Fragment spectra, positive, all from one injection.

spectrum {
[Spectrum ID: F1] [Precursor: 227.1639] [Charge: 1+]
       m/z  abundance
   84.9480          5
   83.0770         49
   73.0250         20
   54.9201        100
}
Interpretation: Composition C13H23O3+; not identified further. This scan alone may not settle the call. Much of the strong signal is not assigned to this ion. Eluted at 57.4 min.

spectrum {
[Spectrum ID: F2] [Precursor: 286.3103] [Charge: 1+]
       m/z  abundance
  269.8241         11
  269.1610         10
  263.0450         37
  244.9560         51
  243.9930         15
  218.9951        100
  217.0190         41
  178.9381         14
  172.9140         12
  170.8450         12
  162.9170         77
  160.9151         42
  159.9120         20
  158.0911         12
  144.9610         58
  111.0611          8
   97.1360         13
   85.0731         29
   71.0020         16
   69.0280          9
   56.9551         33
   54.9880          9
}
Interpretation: Ion formula probably C18H40NO+. Much of the strong signal is not assigned to this ion. Eluted at 57.4 min.

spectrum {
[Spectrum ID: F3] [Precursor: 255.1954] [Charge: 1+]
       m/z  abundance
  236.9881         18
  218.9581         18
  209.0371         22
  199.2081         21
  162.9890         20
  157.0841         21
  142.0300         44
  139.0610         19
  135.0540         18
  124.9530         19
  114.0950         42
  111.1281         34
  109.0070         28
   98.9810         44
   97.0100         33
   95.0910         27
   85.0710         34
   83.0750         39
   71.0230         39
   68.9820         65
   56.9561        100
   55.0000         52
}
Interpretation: Ion formula probably C15H27O3+. Much of the strong signal is not assigned to this ion. Eluted at 57.4 min.

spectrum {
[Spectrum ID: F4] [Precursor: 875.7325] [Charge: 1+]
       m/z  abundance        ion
  751.9390          6
  722.0070          7
  672.3860          5
  626.2840          5
  616.4900          8
  613.5030          5 C36H69O7+
  611.9410         15
  603.0450         10
  585.7300          9
  548.9770          7
  547.5460          7
  537.7810          9
  509.7140          6
  504.8670          9
  471.8410          7
  462.8780          8
  449.3820        100 C25H53O6+
  449.0201          5
  445.1540         15
  401.0251          8
  370.8441          6
  163.9340          5
}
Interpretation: Ion formula probably C52H100NaO8+. Another ion of the same compound would help confirm this. Confidence 0.69. Eluted at 57.4 min.

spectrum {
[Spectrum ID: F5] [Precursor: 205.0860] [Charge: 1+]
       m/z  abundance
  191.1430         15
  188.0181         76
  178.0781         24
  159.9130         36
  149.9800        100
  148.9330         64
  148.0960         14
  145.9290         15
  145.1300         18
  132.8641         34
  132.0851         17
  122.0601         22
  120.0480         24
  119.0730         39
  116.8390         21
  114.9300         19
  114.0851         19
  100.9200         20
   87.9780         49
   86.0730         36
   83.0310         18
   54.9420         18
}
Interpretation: No formula scored well. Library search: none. Eluted at 57.4 min.

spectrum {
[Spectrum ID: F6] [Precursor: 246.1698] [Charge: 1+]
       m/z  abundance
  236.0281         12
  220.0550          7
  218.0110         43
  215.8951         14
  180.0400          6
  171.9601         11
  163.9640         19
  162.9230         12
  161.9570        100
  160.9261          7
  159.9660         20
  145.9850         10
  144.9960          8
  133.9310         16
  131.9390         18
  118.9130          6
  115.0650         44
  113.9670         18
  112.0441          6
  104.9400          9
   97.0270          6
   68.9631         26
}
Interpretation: Ion formula probably C12H24NO4+. Much of the strong signal is not assigned to this ion. Eluted at 57.4 min.

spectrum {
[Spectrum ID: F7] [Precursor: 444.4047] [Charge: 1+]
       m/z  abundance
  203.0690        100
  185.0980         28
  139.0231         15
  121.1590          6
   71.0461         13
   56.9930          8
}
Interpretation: Ion formula probably C26H54NO4+. Eluted at 57.4 min.

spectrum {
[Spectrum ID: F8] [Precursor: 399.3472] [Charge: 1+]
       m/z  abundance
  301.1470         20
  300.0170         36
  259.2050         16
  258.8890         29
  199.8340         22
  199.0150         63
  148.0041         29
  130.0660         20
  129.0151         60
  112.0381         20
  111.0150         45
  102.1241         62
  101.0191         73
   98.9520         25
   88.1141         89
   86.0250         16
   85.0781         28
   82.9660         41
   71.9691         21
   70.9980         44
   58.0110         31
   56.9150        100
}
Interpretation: Ion formula probably C24H47O4+. This scan alone may not settle the call. Much of the strong signal is not assigned to this ion. Eluted at 57.4 min.

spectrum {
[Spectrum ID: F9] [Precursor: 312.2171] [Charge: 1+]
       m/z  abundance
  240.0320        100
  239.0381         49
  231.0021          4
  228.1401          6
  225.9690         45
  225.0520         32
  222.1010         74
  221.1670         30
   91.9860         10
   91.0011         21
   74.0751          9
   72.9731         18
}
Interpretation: Ion formula probably C17H30NO4+. Much of the strong signal is not assigned to this ion. Eluted at 57.4 min.

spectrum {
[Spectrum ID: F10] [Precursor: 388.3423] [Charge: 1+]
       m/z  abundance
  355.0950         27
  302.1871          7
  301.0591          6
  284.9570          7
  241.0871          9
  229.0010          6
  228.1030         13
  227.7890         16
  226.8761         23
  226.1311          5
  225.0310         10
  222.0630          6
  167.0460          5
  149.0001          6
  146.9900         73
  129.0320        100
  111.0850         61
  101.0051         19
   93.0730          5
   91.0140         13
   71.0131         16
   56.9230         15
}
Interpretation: Ion formula probably C22H46NO4+. Much of the strong signal is not assigned to this ion. Eluted at 57.4 min.

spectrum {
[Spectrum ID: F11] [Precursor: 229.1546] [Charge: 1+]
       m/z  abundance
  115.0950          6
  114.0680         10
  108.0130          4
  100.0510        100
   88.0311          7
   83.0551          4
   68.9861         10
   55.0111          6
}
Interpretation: Ion formula probably C11H21N2O3+. Confidence 0.66. Eluted at 57.4 min.

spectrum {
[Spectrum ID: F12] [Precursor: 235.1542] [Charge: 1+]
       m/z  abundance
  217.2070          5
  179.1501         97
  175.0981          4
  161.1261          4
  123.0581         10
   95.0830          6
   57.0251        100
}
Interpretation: Composition C11H23O5+; not identified further. This scan alone may not settle the call. Eluted at 57.4 min.

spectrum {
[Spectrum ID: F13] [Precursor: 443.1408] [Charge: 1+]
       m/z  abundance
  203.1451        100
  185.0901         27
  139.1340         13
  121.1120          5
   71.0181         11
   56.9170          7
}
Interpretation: No formula scored well. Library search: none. Eluted at 57.4 min.

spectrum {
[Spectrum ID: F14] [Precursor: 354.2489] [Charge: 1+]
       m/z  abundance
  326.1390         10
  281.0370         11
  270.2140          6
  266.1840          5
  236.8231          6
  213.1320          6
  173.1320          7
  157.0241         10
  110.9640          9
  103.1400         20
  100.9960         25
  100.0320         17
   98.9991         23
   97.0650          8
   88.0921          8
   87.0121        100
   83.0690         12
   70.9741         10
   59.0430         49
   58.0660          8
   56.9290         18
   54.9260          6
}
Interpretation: No formula scored well. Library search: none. Eluted at 57.4 min.

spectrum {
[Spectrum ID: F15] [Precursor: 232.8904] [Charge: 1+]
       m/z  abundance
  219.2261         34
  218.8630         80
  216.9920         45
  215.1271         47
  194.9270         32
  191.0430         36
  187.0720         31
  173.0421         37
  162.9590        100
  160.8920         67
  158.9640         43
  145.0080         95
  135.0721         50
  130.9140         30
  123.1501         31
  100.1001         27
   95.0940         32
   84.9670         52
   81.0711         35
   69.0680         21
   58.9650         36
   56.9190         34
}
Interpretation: No formula scored well. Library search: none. Eluted at 57.4 min.

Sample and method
Organism or sample type: Homo sapiens
MS platform: Orbitrap Eclipse
Preparation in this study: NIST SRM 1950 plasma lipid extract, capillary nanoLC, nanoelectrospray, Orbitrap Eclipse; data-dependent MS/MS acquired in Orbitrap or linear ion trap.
Study design: Lipidomics of NIST SRM 1950 reference plasma was used to test a capillary LC/nanoelectrospray method on an Orbitrap Tribrid instrument. MS/MS acquisition in the Orbitrap analyzer was compared with acquisition in the quadrupole linear ion trap (QLT), each in triplicate.
Material: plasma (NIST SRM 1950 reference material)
Method: MS/MS in quadrupole linear ion trap
Study: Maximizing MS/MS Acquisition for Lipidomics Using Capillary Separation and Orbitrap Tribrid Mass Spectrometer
